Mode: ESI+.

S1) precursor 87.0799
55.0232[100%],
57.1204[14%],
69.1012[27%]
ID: Best ion formula, uncertain: C5H11O+. A better scan would help confirm this. Much of the strong signal is not assigned to this ion. Elutes at 819 s.

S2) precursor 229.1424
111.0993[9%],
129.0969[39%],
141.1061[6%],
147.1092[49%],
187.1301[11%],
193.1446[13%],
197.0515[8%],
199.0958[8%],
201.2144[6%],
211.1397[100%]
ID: Best ion formula, uncertain: C12H21O4+. A better scan would help confirm this. Much of the strong signal is not assigned to this ion. Elutes at 810 s.

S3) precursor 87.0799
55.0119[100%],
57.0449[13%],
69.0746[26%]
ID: Best ion formula, uncertain: C5H11O+. A better scan would help confirm this. Much of the strong signal is not assigned to this ion. Elutes at 821 s.

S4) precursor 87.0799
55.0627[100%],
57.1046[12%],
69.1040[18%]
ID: The ion is C5H11O+. A better scan would help confirm this. Much of the strong signal is not assigned to this ion. Elutes at 809 s.

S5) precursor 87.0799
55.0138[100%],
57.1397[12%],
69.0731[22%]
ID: Best ion formula, uncertain: C5H11O+. A better scan would help confirm this. Much of the strong signal is not assigned to this ion. Elutes at 816 s.

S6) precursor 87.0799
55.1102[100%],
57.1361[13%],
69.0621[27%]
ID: The ion is C5H11O+. A better scan would help confirm this. Much of the strong signal is not assigned to this ion. Elutes at 820 s.

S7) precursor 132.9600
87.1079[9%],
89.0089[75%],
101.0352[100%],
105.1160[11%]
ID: Likely inorganic or metal-containing ion. A better scan would help confirm this. (p = 0.78). Elutes at 811 s.

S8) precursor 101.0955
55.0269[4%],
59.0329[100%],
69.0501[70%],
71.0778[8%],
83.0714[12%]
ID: The ion is C6H13O+. A better scan would help confirm this. Much of the strong signal is not assigned to this ion. Elutes at 813 s.

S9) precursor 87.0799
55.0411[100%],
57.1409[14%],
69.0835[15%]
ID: Best ion formula, uncertain: C5H11O+. A better scan would help confirm this. Much of the strong signal is not assigned to this ion. Elutes at 804 s.

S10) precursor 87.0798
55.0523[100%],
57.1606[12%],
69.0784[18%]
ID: The ion is C5H11O+. A better scan would help confirm this. Much of the strong signal is not assigned to this ion. Elutes at 810 s.

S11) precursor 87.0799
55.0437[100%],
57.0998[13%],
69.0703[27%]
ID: Best ion formula, uncertain: C5H11O+. A better scan would help confirm this. Much of the strong signal is not assigned to this ion. Elutes at 817 s.

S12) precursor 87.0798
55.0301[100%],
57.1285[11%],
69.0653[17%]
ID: The ion is C5H11O+. A better scan would help confirm this. Much of the strong signal is not assigned to this ion. Elutes at 801 s.

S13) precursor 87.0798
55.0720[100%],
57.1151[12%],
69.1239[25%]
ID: The ion is C5H11O+. A better scan would help confirm this. Much of the strong signal is not assigned to this ion. Elutes at 813 s.

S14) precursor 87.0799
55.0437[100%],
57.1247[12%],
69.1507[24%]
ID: The ion is C5H11O+. A better scan would help confirm this. Much of the strong signal is not assigned to this ion. Elutes at 811 s.

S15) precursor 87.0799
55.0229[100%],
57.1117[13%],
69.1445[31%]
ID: Best ion formula, uncertain: C5H11O+. A better scan would help confirm this. Much of the strong signal is not assigned to this ion. Elutes at 822 s.

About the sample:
Organism or sample type: Homo sapiens
Instrument: LTQ Orbitrap Velos (Thermo Scientific)
Study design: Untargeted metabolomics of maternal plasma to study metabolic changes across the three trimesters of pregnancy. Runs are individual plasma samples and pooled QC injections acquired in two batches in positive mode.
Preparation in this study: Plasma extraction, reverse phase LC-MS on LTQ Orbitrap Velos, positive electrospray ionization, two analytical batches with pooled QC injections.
Material: maternal plasma
Data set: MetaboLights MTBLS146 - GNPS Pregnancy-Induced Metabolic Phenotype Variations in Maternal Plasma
